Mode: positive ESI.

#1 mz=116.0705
INTENSE [above 25% of base peak]:
70.0651 [C4H8N+ pyrrolinium (proline/pyrrolidine immonium)]
MODERATE [5-25%]:
116.0703 [C5H10NO2+ (precursor)]
Assignment: [M+H]+ of C5H9NO2: Proline, O=C(O)C1CCCN1.
Possible structures for C5H9NO2 [M+H]+ (probability): Proline, O=C(O)C1CCCN1 (92%); none of these (8%)

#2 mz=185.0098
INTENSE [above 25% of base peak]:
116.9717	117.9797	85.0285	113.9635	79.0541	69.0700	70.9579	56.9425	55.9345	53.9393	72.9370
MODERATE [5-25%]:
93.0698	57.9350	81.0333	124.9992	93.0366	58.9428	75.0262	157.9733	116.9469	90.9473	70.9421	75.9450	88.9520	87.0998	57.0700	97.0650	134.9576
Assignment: Losses from the precursor: C5H8 to 116.9469. Small ions: 81.0333 C5H5O+.

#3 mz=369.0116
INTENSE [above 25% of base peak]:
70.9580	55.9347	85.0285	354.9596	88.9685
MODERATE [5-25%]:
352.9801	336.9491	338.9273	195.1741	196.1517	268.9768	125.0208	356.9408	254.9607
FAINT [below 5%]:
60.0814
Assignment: Reads as inorganic or metal-containing ion.

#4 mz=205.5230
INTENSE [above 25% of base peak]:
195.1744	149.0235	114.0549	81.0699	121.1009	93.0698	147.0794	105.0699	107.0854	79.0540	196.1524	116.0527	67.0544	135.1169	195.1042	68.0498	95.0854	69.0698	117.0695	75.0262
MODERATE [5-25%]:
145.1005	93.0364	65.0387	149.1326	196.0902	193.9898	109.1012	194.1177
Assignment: Unknown.

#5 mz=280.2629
INTENSE [above 25% of base peak]:
187.0165	81.0699 [C6H9+]	207.0228	67.0544 [C5H7+]	95.0856 [C7H11+]	69.0700 [C5H9+]	109.1012 [C8H13+]	55.0546 [C4H7+]	181.0071	83.0855 [C6H11+]	157.0262	85.0649 [C5H9O+]	79.0543 [C6H7+]
MODERATE [5-25%]:
93.0367	75.0261	57.0702 [C4H9+]	93.0699 [C7H9+]	138.0276	195.1742 [C13H23O+ (loss of C5H11N)]	107.0855 [C8H11+]	97.1011 [C7H13+]	121.1010 [C9H13+]	105.0698 [C8H9+]	91.0541 [C7H7+]	123.1166 [C9H15+]	133.1009 [C10H13+]	119.0856 [C9H11+]	71.0854 [C5H11+]
Assignment: Best ion formula, uncertain: C18H34NO+.

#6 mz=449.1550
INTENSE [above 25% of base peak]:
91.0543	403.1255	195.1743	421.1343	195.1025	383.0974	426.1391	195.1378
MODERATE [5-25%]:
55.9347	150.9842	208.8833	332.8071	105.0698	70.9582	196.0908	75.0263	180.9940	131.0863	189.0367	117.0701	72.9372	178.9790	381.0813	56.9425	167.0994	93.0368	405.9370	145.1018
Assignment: Small ions: 145.1018 C11H13+, 117.0701 C9H9+, 105.0698 C8H9+, 91.0543 C7H7+. Often a marker: 91.0543 (benzyl or tropylium); isomers are possible.

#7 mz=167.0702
INTENSE [above 25% of base peak]:
95.0494 [C6H7O+ (loss of C3H4O2)]
MODERATE [5-25%]:
121.0287 [C7H5O2+ (loss of C2H6O)]	117.9596	118.9678	167.0706 [C9H11O3+ (precursor)]	79.0545 [C6H7+ (loss of C3H4O3)]	149.0600 [C9H9O2+ (loss of H2O)]	107.0859	81.0700 [C6H9+ (loss of C3H2O3)]	105.0450	59.9307	67.0546 [C5H7+]	135.9700	93.0700 [C7H9+ (loss of C2H2O3)]	109.0650 [C7H9O+ (loss of C2H2O2)]	77.0387 [C6H5+ (loss of C3H6O3)]	80.9452	69.0702 [C5H9+ (loss of C4H2O3)]	116.9665	55.0546 [C4H7+]
FAINT [below 5%]:
121.1015	149.0969	91.0544 [C7H7+ (loss of C2H4O3)]
Assignment: C9H11O3+; most likely C9H10O3 as [M+H]+. No structure assigned.
Possible structures for C9H10O3 [M+H]+ (probability): 3,5-Dimethoxybenzaldehyde, COc1cc(C=O)cc(OC)c1 (25%); 2,3-Dimethoxybenzaldehyde, COc1cccc(C=O)c1OC (4%); 2,5-Dimethoxybenzaldehyde, COc1ccc(OC)c(C=O)c1 (3%); none of these (68%)

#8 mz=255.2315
INTENSE [above 25% of base peak]:
81.0698 [C6H9+]	67.0544 [C5H7+]	95.0855 [C7H11+]	98.9840	57.0701 [C4H9+]	69.0699 [C5H9+]	79.0543 [C6H7+]	93.0698 [C7H9+]	107.0855 [C8H11+]	109.1010 [C8H13+]	55.0545 [C4H7+]
MODERATE [5-25%]:
83.0855 [C6H11+]	195.1374	195.1744 [C13H23O+ (loss of C3H8O)]	71.0854 [C5H11+]	121.1010 [C9H13+]	98.0961	135.1164 [C10H15+]	196.0902	91.0541 [C7H7+]	97.1010 [C7H13+]	97.0648 [C6H9O+]	123.1160 [C9H15+]	71.0492 [C4H7O+]	83.0494 [C5H7O+]	149.1325	105.0697 [C8H9+]	95.0490 [C6H7O+]
Assignment: C16H31O2+; most likely C16H30O2 as [M+H]+. No structure assigned.

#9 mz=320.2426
INTENSE [above 25% of base peak]:
69.0701 [C5H9+]	195.0873	111.1173 [C8H15+]
MODERATE [5-25%]:
195.1747 [C13H23O+]	129.1273 [C8H17O+]	195.1010	55.0546 [C4H7+]	208.1330	59.0495 [C3H7O+]	83.0856 [C6H11+]	80.0495 [C5H6N+]	195.1193	57.0703 [C4H9+]	152.0712 [C8H10NO2+]	266.1540	175.9129
Assignment: Best ion formula, uncertain: C16H34NO5+.

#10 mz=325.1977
INTENSE [above 25% of base peak]:
127.0368 [C4H8NaO3+]	325.1989 [C16H30NaO5+ (precursor)]	195.1025	69.0701 [C5H9+]	111.1171 [C8H15+]	195.1741 [C13H23O+]	195.0876	77.0420
MODERATE [5-25%]:
59.0316	195.1389	81.0701 [C6H9+]	67.0545 [C5H7+]	75.0264	81.0313 [C3H6NaO+]	221.1515 [C12H22NaO2+]	93.0368	79.0544 [C6H7+]	105.0702 [C8H9+]	285.0722	55.0546 [C4H7+]	95.0857 [C7H11+]	61.0107	57.0703 [C4H9+]	194.1631
FAINT [below 5%]:
93.0701 [C7H9+]	194.1187	111.0441 [C6H7O2+]
Assignment: Best ion formula, uncertain: C16H30NaO5+.

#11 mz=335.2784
INTENSE [above 25% of base peak]:
89.0599	57.0703 [C4H9+]	71.0858 [C5H11+]	85.1014 [C6H13+]
MODERATE [5-25%]:
195.1751	133.0862	93.0366	75.0262	195.1385
FAINT [below 5%]:
195.1031	81.0700 [C6H9+]
Assignment: Tentatively 2-[2-[2-(2-decoxyethoxy)ethoxy]ethoxy]ethanol, CCCCCCCCCCOCCOCCOCCOCCO or a related isomer (C18H38O5, [M+H]+).
Possible structures for C18H38O5 [M+H]+ (probability): 2-[2-[2-(2-decoxyethoxy)ethoxy]ethoxy]ethanol, CCCCCCCCCCOCCOCCOCCOCCO (67%); none of these (33%)

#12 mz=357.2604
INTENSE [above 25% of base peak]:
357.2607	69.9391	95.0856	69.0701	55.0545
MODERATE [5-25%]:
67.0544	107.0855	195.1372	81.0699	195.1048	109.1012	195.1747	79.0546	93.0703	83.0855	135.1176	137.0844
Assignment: Small ions: 109.1012 C8H13+, 107.0855 C8H11+, 95.0856 C7H11+, 93.0703 C7H9+, 83.0855 C6H11+, 81.0699 C6H9+, 79.0546 C6H7+, 69.0701 C5H9+, 67.0544 C5H7+, 55.0545 C4H7+.

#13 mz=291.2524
INTENSE [above 25% of base peak]:
89.0597	57.0702 [C4H9+]	71.0858 [C5H11+]	195.1748 [C13H23O+ (loss of C3H12O3)]
MODERATE [5-25%]:
85.1012 [C6H13+]	195.1379	195.1038	194.1184	67.0544 [C5H7+]	95.0858 [C7H11+]	81.0699 [C6H9+]	55.9348	91.0544 [C7H7+]	193.9300	119.0855 [C9H11+]
FAINT [below 5%]:
196.0901	55.0546 [C4H7+]
Assignment: Likely 2-[2-(2-decoxyethoxy)ethoxy]ethanol, CCCCCCCCCCOCCOCCOCCO or a close isomer (C16H34O4, [M+H]+). Class: Organooxygen compounds.
Possible structures for C16H34O4 [M+H]+ (probability): 2-[2-(2-decoxyethoxy)ethoxy]ethanol, CCCCCCCCCCOCCOCCOCCO (74%); none of these (26%)

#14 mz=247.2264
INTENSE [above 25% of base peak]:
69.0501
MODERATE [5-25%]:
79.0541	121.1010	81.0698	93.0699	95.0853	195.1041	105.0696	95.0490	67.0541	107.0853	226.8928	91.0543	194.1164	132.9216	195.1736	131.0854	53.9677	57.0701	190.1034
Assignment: Small ions: 57.0701 C4H9+.

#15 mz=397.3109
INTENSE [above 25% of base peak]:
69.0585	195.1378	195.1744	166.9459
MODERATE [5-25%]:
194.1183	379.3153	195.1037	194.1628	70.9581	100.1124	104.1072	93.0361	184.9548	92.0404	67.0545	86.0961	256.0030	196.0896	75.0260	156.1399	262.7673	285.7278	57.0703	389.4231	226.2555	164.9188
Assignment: Small ions: 104.1072 C5H14NO+, 100.1124 C6H14N+, 86.0961 C5H12N+, 67.0545 C5H7+, 57.0703 C4H9+.

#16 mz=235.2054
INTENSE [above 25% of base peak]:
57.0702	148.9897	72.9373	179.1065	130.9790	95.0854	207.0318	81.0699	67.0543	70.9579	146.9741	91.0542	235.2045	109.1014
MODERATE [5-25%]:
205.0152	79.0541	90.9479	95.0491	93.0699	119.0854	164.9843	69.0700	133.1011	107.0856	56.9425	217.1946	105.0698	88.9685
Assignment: C16H27O+; most likely C16H26O as [M+H]+. No structure assigned.

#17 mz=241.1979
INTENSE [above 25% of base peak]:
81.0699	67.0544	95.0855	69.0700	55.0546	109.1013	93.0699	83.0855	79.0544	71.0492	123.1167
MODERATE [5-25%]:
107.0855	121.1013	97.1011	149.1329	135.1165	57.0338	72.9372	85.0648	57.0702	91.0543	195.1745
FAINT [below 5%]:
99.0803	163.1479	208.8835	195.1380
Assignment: Formula candidates: C15H29S+ (score 0.79, explains 86%). If C15H29S+: fragments: 163.1479 C12H19+, 149.1329 C11H17+, 135.1165 C10H15+, 123.1167 C9H15+, 121.1013 C9H13+, 109.1013 C8H13+, 107.0855 C8H11+, 97.1011 C7H13+, 95.0855 C7H11+, 93.0699 C7H9+, 83.0855 C6H11+, 81.0699 C6H9+, 79.0544 C6H7+, 69.0700 C5H9+, 67.0544 C5H7+, 57.0702 C4H9+, 55.0546 C4H7+.

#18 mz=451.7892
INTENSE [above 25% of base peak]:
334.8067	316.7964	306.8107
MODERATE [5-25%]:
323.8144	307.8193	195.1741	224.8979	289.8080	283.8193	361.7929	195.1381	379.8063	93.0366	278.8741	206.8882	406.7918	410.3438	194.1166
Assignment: Reads as inorganic or metal-containing ion.

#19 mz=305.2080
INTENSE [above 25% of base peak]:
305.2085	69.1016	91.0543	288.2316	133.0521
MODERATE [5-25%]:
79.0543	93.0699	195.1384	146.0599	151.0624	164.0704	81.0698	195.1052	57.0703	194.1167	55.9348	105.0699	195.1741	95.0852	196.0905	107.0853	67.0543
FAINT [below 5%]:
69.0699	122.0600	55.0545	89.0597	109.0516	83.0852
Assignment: Small ions: 107.0853 C8H11+, 105.0699 C8H9+, 95.0852 C7H11+, 93.0699 C7H9+, 91.0543 C7H7+, 89.0597 C4H9O2+, 83.0852 C6H11+, 81.0698 C6H9+, 79.0543 C6H7+, 69.0699 C5H9+, 67.0543 C5H7+, 57.0703 C4H9+, 55.0545 C4H7+. Often a marker: 91.0543 (benzyl or tropylium); isomers are possible.
